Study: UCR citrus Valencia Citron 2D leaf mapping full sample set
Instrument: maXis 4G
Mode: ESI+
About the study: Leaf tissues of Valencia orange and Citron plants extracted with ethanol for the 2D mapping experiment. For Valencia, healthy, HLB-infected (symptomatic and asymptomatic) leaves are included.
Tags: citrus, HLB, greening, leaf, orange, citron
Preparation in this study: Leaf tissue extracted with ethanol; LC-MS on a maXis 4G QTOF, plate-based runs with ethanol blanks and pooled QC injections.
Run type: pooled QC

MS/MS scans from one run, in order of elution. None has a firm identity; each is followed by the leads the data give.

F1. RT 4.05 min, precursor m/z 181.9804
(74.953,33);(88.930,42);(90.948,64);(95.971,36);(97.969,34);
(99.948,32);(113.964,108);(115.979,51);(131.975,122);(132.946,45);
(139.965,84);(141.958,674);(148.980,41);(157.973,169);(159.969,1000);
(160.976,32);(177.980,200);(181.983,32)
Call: Reads as inorganic or metal-containing ion. Confidence 0.80.

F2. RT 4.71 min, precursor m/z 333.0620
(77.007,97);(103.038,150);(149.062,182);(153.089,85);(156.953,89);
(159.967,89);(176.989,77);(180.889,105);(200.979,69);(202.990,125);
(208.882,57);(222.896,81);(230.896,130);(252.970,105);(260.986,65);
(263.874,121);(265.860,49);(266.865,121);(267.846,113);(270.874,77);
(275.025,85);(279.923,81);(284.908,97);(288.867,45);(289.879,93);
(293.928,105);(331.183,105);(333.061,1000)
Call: The ion is C12H14N4NaO4S+. This ion alone may not settle the call.

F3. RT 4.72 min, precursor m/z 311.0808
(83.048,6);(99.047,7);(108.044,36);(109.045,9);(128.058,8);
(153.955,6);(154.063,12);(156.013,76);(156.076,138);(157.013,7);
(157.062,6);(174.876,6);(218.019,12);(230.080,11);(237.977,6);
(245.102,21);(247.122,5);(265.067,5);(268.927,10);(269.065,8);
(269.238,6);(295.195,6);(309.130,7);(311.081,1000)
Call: [M+H]+ of C12H14N4O4S, probably Sulfadimethoxine, COc1cc(NS(=O)(=O)c2ccc(N)cc2)nc(OC)n1. Confidence 0.76.
Possible structures for C12H14N4O4S [M+H]+ (probability): Sulfadimethoxine, COc1cc(NS(=O)(=O)c2ccc(N)cc2)nc(OC)n1, p=76%; sulphamoprine, COc1cc(OC)nc(NS(=O)(=O)c2ccc(N)cc2)n1, p=9%; Sulfadoxine, COc1ncnc(NS(=O)(=O)c2ccc(N)cc2)c1OC, p=5%; other, p=10%
Annotated peaks: 311.081: C12H15N4O4S+ precursor; 245.102: C12H13N4O2+ (H2O2S lost); 156.076: C6H10N3O2+ (*Nc1cc(OC)nc(OC)n1); 108.044: C6H6NO+

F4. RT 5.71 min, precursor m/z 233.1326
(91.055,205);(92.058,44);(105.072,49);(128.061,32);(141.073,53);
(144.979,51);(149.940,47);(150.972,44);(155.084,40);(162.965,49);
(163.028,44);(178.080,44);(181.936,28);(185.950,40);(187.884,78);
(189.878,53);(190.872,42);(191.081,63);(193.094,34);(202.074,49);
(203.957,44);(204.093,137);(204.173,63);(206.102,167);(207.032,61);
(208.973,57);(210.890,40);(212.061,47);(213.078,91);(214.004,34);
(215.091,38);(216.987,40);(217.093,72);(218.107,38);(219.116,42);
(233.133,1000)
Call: Best ion formula, uncertain: C18H17+. Possibly formed in the source.

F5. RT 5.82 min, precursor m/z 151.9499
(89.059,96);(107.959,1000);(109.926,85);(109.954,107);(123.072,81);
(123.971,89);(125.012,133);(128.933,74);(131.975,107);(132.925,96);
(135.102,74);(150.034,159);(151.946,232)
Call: Neutral losses: CO2 to 107.959. No confident formula. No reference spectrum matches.

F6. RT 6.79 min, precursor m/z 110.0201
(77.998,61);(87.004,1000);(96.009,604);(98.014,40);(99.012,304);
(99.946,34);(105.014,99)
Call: Likely magnesium adduct ion: MgC2H7O2Na+. This scan alone may not settle the call. Confidence 0.80.

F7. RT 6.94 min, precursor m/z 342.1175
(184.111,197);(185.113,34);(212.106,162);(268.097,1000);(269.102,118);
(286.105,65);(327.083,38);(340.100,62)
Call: Reads as metal adduct ion. Confidence 0.51.

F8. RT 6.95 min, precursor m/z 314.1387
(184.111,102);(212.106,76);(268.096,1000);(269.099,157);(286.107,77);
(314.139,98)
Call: [M+H]+ of C18H19NO4, probably Coumarin 314, CCOC(=O)c1cc2cc3c4c(c2oc1=O)CCCN4CCC3. Class: Coumarins and derivatives. Confidence 0.90.
Possible structures for C18H19NO4 [M+H]+ (probability): Coumarin 314, CCOC(=O)c1cc2cc3c4c(c2oc1=O)CCCN4CCC3, p=90%; other, p=10%
Annotated peaks: 314.139: C18H20NO4+ precursor; 286.107: C16H16NO4+ (C2H4 lost); 268.096: C16H14NO3+ (C2H6O lost); 212.106: C14H14NO+ (C4H6O3 lost); 184.111: C13H14N+ (C5H6O4 lost)

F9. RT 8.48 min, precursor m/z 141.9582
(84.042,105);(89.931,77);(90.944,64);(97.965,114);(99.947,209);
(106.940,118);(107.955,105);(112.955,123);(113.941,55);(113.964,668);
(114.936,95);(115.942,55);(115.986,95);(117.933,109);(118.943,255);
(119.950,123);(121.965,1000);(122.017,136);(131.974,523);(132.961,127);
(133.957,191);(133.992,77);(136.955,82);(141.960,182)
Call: Neutral losses: CO to 113.964, C2H2O to 99.947. No confident formula. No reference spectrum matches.

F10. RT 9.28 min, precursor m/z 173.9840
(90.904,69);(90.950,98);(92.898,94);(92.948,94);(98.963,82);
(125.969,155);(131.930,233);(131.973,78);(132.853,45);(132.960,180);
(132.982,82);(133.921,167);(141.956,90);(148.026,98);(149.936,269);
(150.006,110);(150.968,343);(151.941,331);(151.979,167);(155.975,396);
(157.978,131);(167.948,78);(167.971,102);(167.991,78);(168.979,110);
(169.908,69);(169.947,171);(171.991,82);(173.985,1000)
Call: Neutral losses: CH4O to 141.956, C2H2O to 131.973. No confident formula. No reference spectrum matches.

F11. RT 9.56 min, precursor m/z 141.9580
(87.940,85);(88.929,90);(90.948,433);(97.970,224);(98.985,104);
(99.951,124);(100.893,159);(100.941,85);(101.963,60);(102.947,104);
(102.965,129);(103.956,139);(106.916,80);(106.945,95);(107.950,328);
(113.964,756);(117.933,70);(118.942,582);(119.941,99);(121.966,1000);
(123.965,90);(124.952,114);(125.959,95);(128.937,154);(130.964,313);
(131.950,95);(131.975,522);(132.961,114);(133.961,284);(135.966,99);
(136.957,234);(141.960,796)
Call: Reads as inorganic or metal-containing ion. This scan alone may not settle the call. Confidence 0.78.

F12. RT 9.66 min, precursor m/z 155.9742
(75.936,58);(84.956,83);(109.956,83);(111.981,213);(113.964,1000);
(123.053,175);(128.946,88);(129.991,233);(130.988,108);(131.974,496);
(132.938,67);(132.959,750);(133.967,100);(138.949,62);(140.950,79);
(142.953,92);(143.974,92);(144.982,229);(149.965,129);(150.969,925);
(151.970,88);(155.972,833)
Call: Reads as inorganic or metal-containing ion. Confidence 0.80.

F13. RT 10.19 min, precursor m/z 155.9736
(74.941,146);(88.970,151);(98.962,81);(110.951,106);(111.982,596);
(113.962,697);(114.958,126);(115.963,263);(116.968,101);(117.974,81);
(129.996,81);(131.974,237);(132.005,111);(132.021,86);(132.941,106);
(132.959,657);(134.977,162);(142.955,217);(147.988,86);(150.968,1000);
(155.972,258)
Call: Reads as inorganic or metal-containing ion. Confidence 0.80.

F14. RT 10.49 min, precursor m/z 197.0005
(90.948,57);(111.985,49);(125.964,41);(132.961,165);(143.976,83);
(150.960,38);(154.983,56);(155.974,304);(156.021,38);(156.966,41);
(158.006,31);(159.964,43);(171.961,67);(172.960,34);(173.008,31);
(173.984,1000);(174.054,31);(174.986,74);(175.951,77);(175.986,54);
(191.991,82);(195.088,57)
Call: Reads as inorganic or metal-containing ion. Confidence 0.80.

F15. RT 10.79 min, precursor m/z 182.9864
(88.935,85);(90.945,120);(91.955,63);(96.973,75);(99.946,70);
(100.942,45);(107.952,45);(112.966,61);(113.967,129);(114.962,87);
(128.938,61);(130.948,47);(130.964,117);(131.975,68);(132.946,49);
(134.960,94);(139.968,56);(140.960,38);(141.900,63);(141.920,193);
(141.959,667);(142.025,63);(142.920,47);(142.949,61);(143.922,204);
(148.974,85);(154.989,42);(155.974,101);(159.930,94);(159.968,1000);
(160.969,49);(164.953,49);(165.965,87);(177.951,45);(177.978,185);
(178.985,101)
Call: Reads as inorganic or metal-containing ion. This scan alone may not settle the call. Confidence 0.78.

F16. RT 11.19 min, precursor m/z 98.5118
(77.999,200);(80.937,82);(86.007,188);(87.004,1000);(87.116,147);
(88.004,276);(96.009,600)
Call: No confident formula. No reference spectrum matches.
